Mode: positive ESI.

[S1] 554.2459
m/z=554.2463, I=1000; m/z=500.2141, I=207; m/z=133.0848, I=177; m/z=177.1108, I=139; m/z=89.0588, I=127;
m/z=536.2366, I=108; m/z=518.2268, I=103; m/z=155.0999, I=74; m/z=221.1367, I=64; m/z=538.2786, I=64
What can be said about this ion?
Mass differences fit H2O to 536.2366, 3 H2O to 500.2141. Small ions: 89.0588 C4H9O2+. Ranked ion formulas (unconfirmed): C27H35F3N3O6+ (score 0.11, explains 80%). RT 4.0 min.

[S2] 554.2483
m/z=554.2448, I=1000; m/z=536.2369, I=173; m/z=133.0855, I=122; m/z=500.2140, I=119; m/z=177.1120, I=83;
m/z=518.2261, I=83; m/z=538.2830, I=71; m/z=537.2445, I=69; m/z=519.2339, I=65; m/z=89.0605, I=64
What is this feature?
Mass differences fit H2O to 536.2369, 2 H2O to 518.2261, 3 H2O to 500.2140. Small ions: 89.0605 C4H9O2+. Ranked ion formulas (unconfirmed): C25H42NNaO9P+ (score 0.31, explains 86%). RT 4.0 min.

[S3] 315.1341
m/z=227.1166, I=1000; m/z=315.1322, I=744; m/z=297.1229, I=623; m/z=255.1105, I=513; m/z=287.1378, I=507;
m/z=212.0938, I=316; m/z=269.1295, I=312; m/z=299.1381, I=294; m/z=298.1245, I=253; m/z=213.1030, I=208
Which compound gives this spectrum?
Ion C17H19N2O4+, likely [M+H]+ of C17H18N2O4; structure open. RT 4.1 min.
Peak assignments: 315.1322 C17H19N2O4+ precursor; 297.1229 C17H17N2O3+ (H2O lost); 287.1378 C16H19N2O3+ (CO lost); 269.1295 C16H17N2O2+ (CH2O2 lost); 227.1166 C14H15N2O+ (C3H4O3 lost); 213.1030 C13H13N2O+; 212.0938 C13H12N2O+•
Candidates for C17H18N2O4 [M+H]+, with the chance of each: C=CC1=C(C)C(=O)NC1=Cc1[nH]c(C=O)c(CCC(=O)O)c1C 0.18; C=CC1=C(C)C(=Cc2[nH]c(C=O)c(CCC(=O)O)c2C)NC1=O 0.09; something else 0.73

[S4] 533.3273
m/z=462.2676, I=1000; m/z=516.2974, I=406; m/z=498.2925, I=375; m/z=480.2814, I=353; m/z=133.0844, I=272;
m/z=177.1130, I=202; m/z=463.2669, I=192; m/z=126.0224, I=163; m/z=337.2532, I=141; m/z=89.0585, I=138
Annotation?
Likely Taurocholic acid, CC(CCC(=O)NCCS(=O)(=O)O)C1CCC2C3C(O)CC4CC(O)CCC4(C)C3CC(O)C12C or a close isomer (C26H45NO7S, [M+NH4]+). RT 4.0 min.
Peak assignments: 516.2974 C26H46NO7S+ (NH3 lost); 462.2676 C26H40NO4S+ (H9NO3 lost); 126.0224 C2H8NO3S+
Candidates for C26H45NO7S [M+NH4]+, with the chance of each: Taurocholic acid, CC(CCC(=O)NCCS(=O)(=O)O)C1CCC2C3C(O)CC4CC(O)CCC4(C)C3CC(O)C12C 0.39; CC(CCC(=O)NCCS(=O)(=O)O)C1CCC2C3(O)CCC4CC(O)CCC4(C)C3CC(O)C12C 0.09; CC(CCC(=O)NCCS(=O)(=O)O)C1CCC2C3C(O)CC4CC(O)CCC4(C)C3(O)CCC12C 0.05; CC1CC(O)CC2CC(O)C3C(CC(O)C4(C)C(C(C)CCC(=O)NCCS(=O)(=O)O)CCC34)C12 0.05; CC(CCC(=O)NCCS(=O)(=O)O)C1C(O)CC2C3C(O)CC4CC(O)CCC4(C)C3CCC21C 0.04; something else 0.38

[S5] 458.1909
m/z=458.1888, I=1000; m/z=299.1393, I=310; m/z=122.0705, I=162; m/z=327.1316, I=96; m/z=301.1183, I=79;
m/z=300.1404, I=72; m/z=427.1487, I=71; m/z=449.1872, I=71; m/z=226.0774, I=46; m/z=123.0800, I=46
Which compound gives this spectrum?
Mass differences fit CH5N to 427.1487. Small ions: 122.0705 C6H8N3+. RT 4.0 min.

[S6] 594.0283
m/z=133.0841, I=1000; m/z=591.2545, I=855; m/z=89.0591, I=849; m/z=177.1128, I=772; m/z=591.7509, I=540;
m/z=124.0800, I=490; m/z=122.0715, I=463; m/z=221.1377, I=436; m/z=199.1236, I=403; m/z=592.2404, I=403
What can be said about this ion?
Small ions: 89.0591 C4H9O2+. RT 4.1 min.

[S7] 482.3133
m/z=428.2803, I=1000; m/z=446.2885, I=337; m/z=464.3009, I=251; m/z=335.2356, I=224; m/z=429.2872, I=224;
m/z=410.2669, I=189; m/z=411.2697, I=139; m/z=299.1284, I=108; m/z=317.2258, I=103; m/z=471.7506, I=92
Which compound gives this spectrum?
Mass differences fit H2O to 464.3009, 3 H2O to 428.2803. Ranked ion formulas (unconfirmed): C26H44NO7+ (score 0.50, explains 65%). Under C26H44NO7+: assigned ions: 464.3009 C26H42NO6+, 446.2885 C26H40NO5+, 428.2803 C26H38NO4+, 410.2669 C26H36NO3+, 335.2356 C24H31O+, 317.2258 C24H29+. RT 4.1 min.

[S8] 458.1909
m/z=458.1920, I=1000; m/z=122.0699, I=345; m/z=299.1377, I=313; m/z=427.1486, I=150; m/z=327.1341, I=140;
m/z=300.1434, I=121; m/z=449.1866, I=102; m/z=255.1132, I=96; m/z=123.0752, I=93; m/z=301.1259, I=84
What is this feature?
Mass differences fit CH5N to 427.1486, C8H13NO5 to 255.1132. RT 4.0 min.

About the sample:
Organism: Homo sapiens
Mass spectrometer: maXis impact HD
Material: stool (fecal swab)
Method: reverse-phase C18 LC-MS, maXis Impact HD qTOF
Extract: 90% ethanol-water
Dataset: American Gut Phase 1 - Metabolomics
